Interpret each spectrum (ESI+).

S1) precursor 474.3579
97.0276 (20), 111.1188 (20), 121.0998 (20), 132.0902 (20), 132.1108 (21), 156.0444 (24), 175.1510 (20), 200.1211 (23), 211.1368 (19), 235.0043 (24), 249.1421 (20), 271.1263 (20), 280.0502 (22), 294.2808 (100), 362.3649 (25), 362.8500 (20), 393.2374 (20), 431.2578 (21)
Best ion formula, uncertain: C29H48NO4+. Some main peaks are unassigned, so the spectrum may be mixed. Retention time: 5.9 min.

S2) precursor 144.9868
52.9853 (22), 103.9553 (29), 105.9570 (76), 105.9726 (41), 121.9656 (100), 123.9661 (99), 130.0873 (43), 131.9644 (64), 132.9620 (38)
Reads as inorganic or metal-containing ion. Retention time: 10.3 min.

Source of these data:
Organisms in the study include: Acropora, Porites
Acquired on: maXis
Setting: Flint island
Extract: 70% methanol
Method: maXis qTOF positive mode
Material: coral or algae tissue disc
Transect sample: D
Project: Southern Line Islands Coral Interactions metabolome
